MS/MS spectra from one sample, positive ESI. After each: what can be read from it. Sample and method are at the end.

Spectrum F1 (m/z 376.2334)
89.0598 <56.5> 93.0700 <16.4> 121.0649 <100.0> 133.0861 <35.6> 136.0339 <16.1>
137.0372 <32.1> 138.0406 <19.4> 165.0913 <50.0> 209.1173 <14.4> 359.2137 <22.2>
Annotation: [M+NH4]+ of C18H30O7, probably OCCOCCOCCOCCOCCOCCOc1ccccc1. Likely class: Phenol ethers. RT 6.8 min.
Peaks:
- 89.0598 C4H9O2+ (piece *CCOCCO)
- 93.0700 C7H9+
- 121.0649 C8H9O+ (piece *CCOc1ccccc1)
- 133.0861 C6H13O3+ (piece *CCOCCOCCO)
- 165.0913 C10H13O2+ (piece *CCOCCOc1ccccc1)
Ranked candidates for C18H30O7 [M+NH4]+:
- OCCOCCOCCOCCOCCOCCOc1ccccc1: 0.74
- not listed: 0.26

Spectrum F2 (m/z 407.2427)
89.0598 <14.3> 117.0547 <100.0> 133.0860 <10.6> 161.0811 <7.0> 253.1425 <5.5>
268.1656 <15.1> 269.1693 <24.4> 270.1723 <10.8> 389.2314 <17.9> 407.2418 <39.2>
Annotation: Mass differences fit H2O to 389.2314. By mass alone: 161.0811 C7H13O4+, 133.0860 C6H13O3+, 117.0547 C5H9O3+, 89.0598 C4H9O2+. RT 6.4 min.

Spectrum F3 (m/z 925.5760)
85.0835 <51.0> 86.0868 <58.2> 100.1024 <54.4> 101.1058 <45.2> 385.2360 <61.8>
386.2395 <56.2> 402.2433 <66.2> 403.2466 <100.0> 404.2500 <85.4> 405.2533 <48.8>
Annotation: Unassigned. RT 6.6 min.

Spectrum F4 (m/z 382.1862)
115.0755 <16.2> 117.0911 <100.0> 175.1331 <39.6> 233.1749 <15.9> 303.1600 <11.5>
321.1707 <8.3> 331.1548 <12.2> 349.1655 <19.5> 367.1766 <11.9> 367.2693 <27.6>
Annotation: Likely formula C19H24O7 ([M+NH4]+, ion C19H28NO7+). A better scan would help confirm this. RT 6.5 min.
Peaks:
- 115.0755 C6H11O2+
- 117.0911 C6H13O2+
- 175.1331 C9H19O3+
- 303.1600 C18H23O4+ loss of CH5NO3
- 321.1707 C18H25O5+ loss of CH3NO2

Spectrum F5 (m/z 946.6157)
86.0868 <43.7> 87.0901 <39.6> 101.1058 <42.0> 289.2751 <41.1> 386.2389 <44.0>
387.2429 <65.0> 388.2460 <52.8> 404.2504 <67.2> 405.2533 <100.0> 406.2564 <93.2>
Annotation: Not annotated. RT 6.6 min.

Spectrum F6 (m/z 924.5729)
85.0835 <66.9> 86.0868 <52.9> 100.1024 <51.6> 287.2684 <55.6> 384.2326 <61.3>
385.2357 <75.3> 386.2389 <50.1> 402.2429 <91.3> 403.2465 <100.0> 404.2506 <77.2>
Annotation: Unknown. RT 7.0 min.

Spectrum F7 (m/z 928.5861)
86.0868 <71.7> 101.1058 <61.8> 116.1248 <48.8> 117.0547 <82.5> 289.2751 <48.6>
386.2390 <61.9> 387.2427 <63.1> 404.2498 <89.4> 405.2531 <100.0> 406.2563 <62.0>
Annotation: By mass alone: 117.0547 C5H9O3+. RT 6.6 min.

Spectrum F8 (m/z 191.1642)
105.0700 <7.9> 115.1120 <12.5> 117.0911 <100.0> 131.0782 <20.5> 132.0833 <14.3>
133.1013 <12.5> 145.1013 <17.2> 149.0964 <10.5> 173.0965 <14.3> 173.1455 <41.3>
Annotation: Likely formula C10H22O3 ([M+H]+, ion C10H23O3+). RT 6.9 min.

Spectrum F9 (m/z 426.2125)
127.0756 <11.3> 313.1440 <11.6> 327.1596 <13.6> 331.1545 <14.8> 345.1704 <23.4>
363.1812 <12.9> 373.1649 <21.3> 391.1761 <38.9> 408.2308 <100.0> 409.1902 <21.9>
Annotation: Likely formula C21H28O8 ([M+NH4]+, ion C21H32NO8+). RT 6.6 min.
Peaks:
- 127.0756 C7H11O2+
- 313.1440 C19H21O4+ loss of C2H11NO4
- 327.1596 C20H23O4+ loss of CH9NO4
- 331.1545 C19H23O5+ loss of C2H9NO3
- 345.1704 C20H25O5+ loss of CH7NO3
- 363.1812 C20H27O6+ loss of CH5NO2
- 373.1649 C21H25O6+ loss of 2 H2O + NH3
- 391.1761 C21H27O7+ loss of H2O + NH3

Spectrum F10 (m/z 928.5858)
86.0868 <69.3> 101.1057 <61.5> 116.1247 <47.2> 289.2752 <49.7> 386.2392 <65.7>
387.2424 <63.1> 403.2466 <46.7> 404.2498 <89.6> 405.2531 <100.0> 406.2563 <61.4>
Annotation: No annotation. RT 6.8 min.

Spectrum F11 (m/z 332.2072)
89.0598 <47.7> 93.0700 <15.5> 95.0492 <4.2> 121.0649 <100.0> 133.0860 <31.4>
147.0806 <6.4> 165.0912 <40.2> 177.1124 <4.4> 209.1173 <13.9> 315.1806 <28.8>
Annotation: [M+NH4]+ of C16H26O6, probably 2-[2-[2-[2-(2-phenoxyethoxy)ethoxy]ethoxy]ethoxy]ethanol, OCCOCCOCCOCCOCCOc1ccccc1. Likely class: Phenol ethers. RT 6.5 min.
Peaks:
- 89.0598 C4H9O2+ (piece *CCOCCO)
- 93.0700 C7H9+
- 95.0492 C6H7O+ (piece *Oc1ccccc1)
- 121.0649 C8H9O+ (piece *CCOc1ccccc1)
- 133.0860 C6H13O3+ (piece *CCOCCOCCO)
- 147.0806 C10H11O+ loss of C6H19NO5
- 165.0912 C10H13O2+ (piece *CCOCCOc1ccccc1)
- 177.1124 C8H17O4+ (piece *CCOCCOCCOCCO)
- 315.1806 C16H27O6+ loss of NH3
Ranked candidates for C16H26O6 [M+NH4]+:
- 2-[2-[2-[2-(2-phenoxyethoxy)ethoxy]ethoxy]ethoxy]ethanol, OCCOCCOCCOCCOCCOc1ccccc1: 0.76
- not listed: 0.24

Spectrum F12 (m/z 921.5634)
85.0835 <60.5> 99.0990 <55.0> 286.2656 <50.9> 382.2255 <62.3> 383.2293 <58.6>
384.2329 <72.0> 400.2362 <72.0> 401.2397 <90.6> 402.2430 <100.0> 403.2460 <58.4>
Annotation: No annotation. RT 6.6 min.

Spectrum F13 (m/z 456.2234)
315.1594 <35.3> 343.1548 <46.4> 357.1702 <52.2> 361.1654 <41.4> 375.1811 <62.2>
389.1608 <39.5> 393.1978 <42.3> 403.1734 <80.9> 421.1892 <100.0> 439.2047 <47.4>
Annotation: Likely formula C22H30O9 ([M+NH4]+, ion C22H34NO9+). RT 6.5 min.
Peaks:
- 315.1594 C19H23O4+ loss of C3H11NO5
- 343.1548 C20H23O5+ loss of C2H11NO4
- 357.1702 C21H25O5+ loss of CH9NO4
- 361.1654 C20H25O6+ loss of C2H9NO3
- 375.1811 C21H27O6+ loss of CH7NO3
- 389.1608 C21H25O7+ loss of CH9NO2

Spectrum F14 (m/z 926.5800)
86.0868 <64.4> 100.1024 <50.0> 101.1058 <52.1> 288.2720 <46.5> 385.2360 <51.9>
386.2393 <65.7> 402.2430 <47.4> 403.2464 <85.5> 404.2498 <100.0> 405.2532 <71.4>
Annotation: No annotation. RT 6.6 min.

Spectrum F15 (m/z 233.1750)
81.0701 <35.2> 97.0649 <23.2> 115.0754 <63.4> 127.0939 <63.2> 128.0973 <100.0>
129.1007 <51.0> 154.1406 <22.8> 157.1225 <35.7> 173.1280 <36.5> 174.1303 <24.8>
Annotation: By mass alone: 157.1225 C9H17O2+, 115.0754 C6H11O2+. RT 6.4 min.

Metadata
Source given for the study: environmental samples
MS platform: Q Exactive
Study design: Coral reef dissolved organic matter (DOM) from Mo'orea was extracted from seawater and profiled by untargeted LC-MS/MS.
Material: seawater DOM (PPL extract)
Setting: coral reef, Mo'orea
Method: Q Exactive LC-MS/MS, PPL extract
Project: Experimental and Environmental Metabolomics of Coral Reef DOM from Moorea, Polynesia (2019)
